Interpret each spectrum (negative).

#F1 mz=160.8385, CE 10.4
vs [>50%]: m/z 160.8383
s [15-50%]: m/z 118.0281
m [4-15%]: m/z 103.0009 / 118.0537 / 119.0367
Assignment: Likely inorganic or metal-containing ion. This scan alone may not settle the call. RT = 10.0 min

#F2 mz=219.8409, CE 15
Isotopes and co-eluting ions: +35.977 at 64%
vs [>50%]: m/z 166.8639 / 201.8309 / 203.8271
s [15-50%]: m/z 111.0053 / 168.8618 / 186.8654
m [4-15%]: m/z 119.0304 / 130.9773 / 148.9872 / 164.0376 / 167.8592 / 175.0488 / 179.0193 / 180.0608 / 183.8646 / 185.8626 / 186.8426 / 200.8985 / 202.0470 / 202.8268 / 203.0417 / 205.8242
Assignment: Likely inorganic or metal-containing ion. RT = 9.3 min

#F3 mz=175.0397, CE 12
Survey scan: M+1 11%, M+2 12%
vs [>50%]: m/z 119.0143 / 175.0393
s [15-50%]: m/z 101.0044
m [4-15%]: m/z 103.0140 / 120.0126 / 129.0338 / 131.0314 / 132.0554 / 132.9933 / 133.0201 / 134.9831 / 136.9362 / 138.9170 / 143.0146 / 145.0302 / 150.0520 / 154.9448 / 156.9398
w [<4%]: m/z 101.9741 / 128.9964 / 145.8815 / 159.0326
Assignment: Tentative composition C10H7O3-. This scan alone may not settle the call. RT = 9.7 min

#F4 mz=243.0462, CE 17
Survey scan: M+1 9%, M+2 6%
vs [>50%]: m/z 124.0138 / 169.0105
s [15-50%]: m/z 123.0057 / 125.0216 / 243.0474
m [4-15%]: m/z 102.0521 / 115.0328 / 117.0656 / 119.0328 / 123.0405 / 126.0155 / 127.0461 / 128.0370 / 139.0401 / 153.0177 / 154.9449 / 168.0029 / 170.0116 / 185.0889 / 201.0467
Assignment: Unknown. RT = 9.4 min

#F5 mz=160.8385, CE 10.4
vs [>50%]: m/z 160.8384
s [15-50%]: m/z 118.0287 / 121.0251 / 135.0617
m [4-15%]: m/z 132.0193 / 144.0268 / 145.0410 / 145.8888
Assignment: Likely inorganic or metal-containing ion. This scan alone may not settle the call. RT = 9.2 min

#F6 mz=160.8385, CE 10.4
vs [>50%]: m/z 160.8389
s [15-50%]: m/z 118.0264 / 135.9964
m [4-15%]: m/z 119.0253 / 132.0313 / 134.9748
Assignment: Likely inorganic or metal-containing ion. This scan alone may not settle the call. RT = 10.2 min

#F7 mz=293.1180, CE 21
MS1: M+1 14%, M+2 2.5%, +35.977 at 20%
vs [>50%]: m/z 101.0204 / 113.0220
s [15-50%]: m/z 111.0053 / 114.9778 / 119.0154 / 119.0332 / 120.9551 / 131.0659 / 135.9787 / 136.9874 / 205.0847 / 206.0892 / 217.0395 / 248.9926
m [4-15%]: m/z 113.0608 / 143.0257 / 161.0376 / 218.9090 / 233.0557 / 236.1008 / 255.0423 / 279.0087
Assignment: Mass differences fit C6H10O5 to 131.0659. Low-mass fragments fit 113.0608 C6H9O2-. RT = 9.3 min

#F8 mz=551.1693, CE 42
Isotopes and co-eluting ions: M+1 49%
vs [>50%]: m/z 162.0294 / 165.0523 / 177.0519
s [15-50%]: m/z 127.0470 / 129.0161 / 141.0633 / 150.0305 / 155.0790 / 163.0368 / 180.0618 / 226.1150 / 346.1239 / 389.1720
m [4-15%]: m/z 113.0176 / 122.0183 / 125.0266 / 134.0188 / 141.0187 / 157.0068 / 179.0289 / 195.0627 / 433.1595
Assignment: Ranked ion formulas (unconfirmed): C29H26F3N4O2S- (100% of fragment height). Low-mass fragments fit 141.0187 C6H5O4-. RT = 9.6 min

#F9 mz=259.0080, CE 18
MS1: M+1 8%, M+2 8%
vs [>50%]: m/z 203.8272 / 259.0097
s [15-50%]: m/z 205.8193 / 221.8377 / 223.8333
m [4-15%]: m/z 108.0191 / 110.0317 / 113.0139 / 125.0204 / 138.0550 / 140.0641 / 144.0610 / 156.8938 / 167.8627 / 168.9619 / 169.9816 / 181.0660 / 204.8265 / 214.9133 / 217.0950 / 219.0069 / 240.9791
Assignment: Low-mass fragments fit 108.0191 C4H2N3O-. RT = 9.3 min

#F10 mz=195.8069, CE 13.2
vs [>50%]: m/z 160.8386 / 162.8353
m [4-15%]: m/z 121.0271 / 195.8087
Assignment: Likely inorganic or metal-containing ion. RT = 9.6 min

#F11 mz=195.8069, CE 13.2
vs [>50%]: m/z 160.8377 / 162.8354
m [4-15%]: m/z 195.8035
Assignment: Likely inorganic or metal-containing ion. RT = 10.4 min

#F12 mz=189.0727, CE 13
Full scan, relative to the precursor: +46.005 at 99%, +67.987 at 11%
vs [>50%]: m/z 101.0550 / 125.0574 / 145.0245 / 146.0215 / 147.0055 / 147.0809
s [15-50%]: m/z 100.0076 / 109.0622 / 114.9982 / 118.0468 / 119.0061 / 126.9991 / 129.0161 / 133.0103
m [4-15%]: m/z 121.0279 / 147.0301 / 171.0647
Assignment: Mass differences fit C4H8 to 133.0103, CH2O2 + H2O to 125.0574. RT = 10.4 min

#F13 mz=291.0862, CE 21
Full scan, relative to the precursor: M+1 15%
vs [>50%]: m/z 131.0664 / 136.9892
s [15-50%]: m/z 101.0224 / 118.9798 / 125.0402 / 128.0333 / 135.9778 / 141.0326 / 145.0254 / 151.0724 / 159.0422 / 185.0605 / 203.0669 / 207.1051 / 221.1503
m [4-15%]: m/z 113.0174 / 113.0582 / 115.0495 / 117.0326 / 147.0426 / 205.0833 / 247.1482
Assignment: Low-mass fragments fit 128.0333 C5H6NO3-, 115.0495 C4H7N2O2-. RT = 9.6 min

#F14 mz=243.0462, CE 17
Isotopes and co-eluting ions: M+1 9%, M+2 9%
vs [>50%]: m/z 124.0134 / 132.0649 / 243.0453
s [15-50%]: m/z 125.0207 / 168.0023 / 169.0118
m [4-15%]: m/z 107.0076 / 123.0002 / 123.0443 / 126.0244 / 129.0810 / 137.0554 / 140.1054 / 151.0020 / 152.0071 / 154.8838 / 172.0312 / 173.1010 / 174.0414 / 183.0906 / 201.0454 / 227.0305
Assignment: Not annotated. RT = 9.9 min

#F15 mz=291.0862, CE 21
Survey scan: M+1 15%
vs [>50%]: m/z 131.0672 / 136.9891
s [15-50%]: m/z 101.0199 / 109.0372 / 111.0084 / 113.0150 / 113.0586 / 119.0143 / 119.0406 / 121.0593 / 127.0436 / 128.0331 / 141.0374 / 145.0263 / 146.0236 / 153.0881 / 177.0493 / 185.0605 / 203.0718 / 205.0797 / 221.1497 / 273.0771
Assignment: Low-mass fragments fit 111.0084 C5H3O3-. RT = 10.0 min

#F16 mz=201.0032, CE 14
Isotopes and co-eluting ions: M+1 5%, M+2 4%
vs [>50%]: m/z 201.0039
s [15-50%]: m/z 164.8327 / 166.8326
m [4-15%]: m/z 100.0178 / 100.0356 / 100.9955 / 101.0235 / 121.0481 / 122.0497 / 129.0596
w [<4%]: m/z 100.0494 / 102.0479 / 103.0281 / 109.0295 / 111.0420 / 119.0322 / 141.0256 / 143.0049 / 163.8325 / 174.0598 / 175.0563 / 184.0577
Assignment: Unassigned. RT = 9.6 min

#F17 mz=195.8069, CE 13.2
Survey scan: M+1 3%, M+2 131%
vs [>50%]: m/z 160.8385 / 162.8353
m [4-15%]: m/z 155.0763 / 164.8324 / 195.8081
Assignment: Likely inorganic or metal-containing ion. RT = 10.3 min

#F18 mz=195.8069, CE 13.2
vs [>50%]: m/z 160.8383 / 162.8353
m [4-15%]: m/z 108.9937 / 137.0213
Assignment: Likely inorganic or metal-containing ion. RT = 9.9 min

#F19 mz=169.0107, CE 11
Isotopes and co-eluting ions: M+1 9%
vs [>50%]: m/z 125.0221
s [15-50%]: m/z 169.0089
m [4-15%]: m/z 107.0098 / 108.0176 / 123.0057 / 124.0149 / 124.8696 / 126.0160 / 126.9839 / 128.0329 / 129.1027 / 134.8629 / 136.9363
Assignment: Mass differences fit CO2 to 125.0221. RT = 9.9 min

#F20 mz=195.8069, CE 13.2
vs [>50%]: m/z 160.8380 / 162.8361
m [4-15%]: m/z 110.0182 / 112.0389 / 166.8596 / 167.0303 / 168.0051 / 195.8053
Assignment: Likely inorganic or metal-containing ion. RT = 9.4 min

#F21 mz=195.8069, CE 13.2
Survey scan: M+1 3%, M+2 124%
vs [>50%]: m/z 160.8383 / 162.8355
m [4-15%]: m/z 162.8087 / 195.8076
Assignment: Likely inorganic or metal-containing ion. RT = 9.2 min

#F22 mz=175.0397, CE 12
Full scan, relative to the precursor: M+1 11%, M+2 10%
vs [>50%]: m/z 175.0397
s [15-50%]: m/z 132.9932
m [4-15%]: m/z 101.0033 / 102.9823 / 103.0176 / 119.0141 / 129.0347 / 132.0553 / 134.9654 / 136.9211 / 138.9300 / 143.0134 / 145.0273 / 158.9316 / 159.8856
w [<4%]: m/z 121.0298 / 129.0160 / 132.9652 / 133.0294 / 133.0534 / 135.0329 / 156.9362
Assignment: Composition C10H7O3-; not identified further. This scan alone may not settle the call. RT = 9.9 min

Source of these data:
Organism: Homo sapiens
Acquired on: Agilent 6550 QTOF
Study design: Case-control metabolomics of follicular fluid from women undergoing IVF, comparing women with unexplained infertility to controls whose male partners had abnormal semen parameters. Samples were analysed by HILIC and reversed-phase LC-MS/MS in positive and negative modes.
Sample metadata: material: follicular fluid; clinical group: unexplained infertility; method: HILIC negative mode; fertility status: UI; sample source: Follicular fluid
Project: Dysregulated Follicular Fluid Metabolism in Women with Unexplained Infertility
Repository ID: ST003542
